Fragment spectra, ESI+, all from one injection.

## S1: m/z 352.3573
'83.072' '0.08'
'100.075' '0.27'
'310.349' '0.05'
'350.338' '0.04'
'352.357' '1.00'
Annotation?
Ion formula probably C23H46NO+. Confidence 0.51. Elutes at 593 s.

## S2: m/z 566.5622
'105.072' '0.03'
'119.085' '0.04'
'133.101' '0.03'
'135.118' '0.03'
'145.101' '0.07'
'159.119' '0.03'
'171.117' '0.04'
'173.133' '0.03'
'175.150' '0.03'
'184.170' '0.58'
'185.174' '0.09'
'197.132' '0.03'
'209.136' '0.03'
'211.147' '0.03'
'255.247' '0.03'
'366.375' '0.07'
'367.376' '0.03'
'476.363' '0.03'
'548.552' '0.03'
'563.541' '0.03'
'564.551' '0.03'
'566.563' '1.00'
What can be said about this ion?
C35H72N3O2+; most likely C35H71N3O2 as [M+H]+. No structure assigned. This scan alone may not settle the call. Confidence 0.73. Elutes at 594 s.
Chance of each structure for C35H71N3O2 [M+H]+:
CCCCCCCCCCCCCCCCCCCC(=O)NCCCCNCCCNC(=O)CCCCCCC (in silico): 0.10
something else: 0.90

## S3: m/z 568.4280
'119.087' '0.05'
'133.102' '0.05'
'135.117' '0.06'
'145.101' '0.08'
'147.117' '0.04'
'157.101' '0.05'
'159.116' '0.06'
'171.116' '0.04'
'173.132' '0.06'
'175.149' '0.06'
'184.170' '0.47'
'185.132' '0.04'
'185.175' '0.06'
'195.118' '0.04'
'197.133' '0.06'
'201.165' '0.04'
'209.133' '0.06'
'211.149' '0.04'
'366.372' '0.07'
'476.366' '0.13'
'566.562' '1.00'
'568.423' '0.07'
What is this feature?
Low-mass fragments fit 173.132 C13H17+, 145.101 C11H13+, 135.117 C10H15+. Elutes at 599 s.

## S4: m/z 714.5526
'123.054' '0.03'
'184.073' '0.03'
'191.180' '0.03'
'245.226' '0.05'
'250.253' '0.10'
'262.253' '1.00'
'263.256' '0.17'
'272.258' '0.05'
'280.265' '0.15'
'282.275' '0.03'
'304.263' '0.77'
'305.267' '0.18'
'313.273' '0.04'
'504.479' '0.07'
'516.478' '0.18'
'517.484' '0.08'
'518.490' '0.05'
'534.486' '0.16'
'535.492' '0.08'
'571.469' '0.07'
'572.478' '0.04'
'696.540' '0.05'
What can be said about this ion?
Main product ions: 516.478 C34H62NO2+, 304.263 C20H34NO+, 262.253 C18H32N+. Tentatively the lipid HexCer 34:2;O3 (C40H75NO9, [M+H]+). Confidence 0.50. Elutes at 601 s.

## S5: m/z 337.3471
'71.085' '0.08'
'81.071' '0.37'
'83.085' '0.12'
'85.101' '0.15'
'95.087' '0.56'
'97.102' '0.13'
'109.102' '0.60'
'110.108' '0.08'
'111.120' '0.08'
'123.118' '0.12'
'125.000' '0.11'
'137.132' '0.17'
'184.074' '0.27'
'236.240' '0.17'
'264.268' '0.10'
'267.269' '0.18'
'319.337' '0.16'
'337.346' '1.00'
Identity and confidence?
Neutral losses: H2O to 319.337. Low-mass fragments fit 137.132 C10H17+, 109.102 C8H13+, 85.101 C6H13+, 71.085 C5H11+. Elutes at 605 s.

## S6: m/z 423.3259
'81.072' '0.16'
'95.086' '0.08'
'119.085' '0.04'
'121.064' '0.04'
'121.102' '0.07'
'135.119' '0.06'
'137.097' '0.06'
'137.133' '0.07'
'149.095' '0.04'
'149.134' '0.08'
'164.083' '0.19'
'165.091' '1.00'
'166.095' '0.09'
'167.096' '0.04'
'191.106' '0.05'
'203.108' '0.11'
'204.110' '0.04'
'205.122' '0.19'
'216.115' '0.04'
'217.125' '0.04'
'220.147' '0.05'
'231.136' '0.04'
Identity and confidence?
Main product ions: 205.122 C13H17O2+, 165.091 C10H13O2+, 121.102 C9H13+, 95.086 C7H11+. Ion formula probably C29H43O2+. Likely class: Prenol lipids. Confidence 0.69. Elutes at 609 s.
Chance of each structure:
Vatiquinone, CC(C)=CCCC(C)=CCCC(C)=CCCC(C)(O)CCC1=C(C)C(=O)C(C)=C(C)C1=O as [M+H-H2O]+: 0.07
CC(C=CC1C(C)CCCC1(C)C)=CC=CC1(C)CCc2c(C)c(O)c(C)c(C)c2O1 as [M+H]+: 0.06
CC(C)=CCCC(C)=CCCC(C)=CC=CC1(C)CCc2c(C)c(O)c(C)c(C)c2O1 as [M+H]+ (in silico): 0.04
something else: 0.83

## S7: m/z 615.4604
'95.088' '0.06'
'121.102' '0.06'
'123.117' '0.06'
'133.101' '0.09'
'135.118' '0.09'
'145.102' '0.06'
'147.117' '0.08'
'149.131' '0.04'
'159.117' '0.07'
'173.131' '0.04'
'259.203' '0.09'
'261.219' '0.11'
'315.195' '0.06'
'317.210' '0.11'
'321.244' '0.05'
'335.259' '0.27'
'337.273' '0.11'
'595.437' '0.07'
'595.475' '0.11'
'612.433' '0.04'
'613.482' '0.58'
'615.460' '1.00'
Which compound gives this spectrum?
Ion formula probably C36H64NaO6+. This spectrum alone may not be enough to confirm it. Confidence 0.54. Elutes at 610 s.

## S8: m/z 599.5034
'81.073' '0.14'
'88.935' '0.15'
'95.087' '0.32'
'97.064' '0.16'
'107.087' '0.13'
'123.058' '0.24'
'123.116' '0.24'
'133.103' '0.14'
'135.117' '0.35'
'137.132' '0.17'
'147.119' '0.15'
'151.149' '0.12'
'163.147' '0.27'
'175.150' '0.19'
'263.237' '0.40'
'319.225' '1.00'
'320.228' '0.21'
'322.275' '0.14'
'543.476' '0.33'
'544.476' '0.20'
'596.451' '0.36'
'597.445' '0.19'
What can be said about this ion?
Ion formula probably C39H67O4+. Elutes at 618 s.

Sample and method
Source given for the study: food metagenome
Acquired on: maXis
Extract: ethanol-water
Method: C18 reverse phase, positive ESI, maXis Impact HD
Material: food
Study: GFOP - Food - Plate1-26;28
Tags: Food, Global FoodOmics, GFOP, Beverage
Accession: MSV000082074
